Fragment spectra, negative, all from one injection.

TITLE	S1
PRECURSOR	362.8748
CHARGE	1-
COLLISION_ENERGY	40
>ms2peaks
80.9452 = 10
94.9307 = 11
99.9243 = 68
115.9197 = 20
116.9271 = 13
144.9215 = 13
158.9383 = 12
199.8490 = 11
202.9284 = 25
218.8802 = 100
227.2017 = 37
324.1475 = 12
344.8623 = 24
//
Likely inorganic or metal-containing ion. RT 2.4 min.

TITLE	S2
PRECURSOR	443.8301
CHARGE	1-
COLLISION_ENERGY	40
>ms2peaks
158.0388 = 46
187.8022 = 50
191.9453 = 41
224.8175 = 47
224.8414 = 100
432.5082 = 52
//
Likely inorganic or metal-containing ion. The spectrum may be mixed. RT 2.4 min.

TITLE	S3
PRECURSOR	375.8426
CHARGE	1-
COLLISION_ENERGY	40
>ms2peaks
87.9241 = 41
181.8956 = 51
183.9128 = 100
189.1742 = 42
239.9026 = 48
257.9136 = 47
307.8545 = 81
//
Likely inorganic or metal-containing ion. RT 2.4 min.

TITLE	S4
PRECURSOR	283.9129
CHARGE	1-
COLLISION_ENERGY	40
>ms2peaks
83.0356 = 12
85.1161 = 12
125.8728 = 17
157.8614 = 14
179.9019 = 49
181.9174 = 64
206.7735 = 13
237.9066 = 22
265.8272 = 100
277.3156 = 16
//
Likely inorganic or metal-containing ion. RT 2.4 min.

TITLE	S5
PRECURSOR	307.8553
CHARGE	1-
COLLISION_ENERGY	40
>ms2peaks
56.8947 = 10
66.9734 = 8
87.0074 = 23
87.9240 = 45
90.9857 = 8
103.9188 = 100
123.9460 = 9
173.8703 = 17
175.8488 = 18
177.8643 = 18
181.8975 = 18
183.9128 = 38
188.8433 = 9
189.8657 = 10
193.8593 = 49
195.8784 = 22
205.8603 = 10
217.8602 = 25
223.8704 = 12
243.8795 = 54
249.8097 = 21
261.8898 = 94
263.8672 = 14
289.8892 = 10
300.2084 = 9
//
Likely inorganic or metal-containing ion. RT 2.4 min.

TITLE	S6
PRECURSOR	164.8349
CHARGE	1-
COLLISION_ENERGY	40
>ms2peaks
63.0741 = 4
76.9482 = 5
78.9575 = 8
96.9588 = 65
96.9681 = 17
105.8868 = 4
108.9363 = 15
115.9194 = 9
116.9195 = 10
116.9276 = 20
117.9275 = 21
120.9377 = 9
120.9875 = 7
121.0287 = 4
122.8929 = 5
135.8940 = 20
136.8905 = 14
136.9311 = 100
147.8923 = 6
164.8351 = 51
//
Likely inorganic or metal-containing ion. The spectrum may be mixed. RT 2.4 min.

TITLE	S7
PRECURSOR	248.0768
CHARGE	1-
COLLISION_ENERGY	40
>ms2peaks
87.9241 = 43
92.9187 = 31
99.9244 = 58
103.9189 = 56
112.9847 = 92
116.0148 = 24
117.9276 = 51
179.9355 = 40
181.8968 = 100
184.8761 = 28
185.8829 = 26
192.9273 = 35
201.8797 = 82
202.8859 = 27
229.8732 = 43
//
Likely inorganic or metal-containing ion. The spectrum may be mixed. RT 2.4 min.

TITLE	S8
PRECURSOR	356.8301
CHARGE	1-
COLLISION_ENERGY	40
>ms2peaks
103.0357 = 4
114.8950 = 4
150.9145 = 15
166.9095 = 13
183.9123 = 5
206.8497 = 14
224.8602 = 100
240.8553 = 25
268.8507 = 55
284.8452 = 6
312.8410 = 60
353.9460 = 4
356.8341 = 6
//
Likely inorganic or metal-containing ion. RT 2.4 min.

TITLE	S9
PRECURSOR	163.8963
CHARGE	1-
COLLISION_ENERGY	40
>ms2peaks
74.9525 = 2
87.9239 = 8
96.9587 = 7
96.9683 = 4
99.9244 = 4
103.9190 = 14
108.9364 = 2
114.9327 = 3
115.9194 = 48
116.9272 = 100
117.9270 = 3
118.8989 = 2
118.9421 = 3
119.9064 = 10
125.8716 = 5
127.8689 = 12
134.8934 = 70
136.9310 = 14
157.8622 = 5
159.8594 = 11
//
Likely inorganic or metal-containing ion. RT 2.4 min.

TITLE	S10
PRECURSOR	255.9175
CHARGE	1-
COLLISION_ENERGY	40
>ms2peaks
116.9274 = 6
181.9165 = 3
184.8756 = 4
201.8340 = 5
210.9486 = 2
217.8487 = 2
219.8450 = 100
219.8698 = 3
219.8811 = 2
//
Likely inorganic or metal-containing ion. The spectrum may be mixed. RT 2.4 min.

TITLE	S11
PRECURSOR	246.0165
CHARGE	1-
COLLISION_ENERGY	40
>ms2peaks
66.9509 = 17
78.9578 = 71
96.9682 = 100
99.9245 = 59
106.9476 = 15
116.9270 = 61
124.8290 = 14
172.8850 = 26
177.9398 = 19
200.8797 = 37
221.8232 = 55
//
[M-H]- of C8H10NO6P; best candidate, uncertain: Pyridoxal 5'-phosphate, Cc1ncc(COP(=O)(O)O)c(C=O)c1O. Much of the strong signal is not assigned to this ion. RT 2.4 min.

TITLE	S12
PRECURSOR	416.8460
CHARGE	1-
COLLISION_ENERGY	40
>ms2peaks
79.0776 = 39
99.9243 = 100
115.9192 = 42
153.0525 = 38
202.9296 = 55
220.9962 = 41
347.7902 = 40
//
Likely inorganic or metal-containing ion. RT 2.4 min.

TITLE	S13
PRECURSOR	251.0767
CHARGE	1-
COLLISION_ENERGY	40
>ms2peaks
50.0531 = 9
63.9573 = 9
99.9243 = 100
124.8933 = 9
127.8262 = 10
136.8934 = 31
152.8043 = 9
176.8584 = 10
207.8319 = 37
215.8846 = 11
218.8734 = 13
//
Likely inorganic or metal-containing ion. The spectrum may be mixed. RT 2.4 min.

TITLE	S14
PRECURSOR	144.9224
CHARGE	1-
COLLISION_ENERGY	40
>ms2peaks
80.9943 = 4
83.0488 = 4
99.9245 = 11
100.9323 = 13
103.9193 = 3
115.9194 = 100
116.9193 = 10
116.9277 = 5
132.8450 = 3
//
Likely inorganic or metal-containing ion. RT 2.4 min.

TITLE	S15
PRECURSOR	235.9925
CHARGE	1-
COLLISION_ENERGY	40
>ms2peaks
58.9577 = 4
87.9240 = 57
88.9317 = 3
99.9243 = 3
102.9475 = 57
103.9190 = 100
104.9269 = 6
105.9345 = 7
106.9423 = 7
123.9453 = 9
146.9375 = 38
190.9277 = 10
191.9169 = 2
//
Likely inorganic or metal-containing ion. The spectrum may be mixed. RT 2.4 min.

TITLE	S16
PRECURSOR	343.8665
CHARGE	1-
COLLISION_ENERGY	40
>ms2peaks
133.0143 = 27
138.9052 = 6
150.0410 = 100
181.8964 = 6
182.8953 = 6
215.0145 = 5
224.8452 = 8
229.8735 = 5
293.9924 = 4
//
Likely inorganic or metal-containing ion. This scan alone may not settle the call. The spectrum may be mixed. RT 2.4 min.

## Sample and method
Organism or sample type: Edwardsiella tarda
Instrument: Agilent 6470A
Treatment: control (no arginine)
Time: 5 h
Strain: ATCC 15947
Medium: M9 minimal medium
Material: Bacterial cells
Run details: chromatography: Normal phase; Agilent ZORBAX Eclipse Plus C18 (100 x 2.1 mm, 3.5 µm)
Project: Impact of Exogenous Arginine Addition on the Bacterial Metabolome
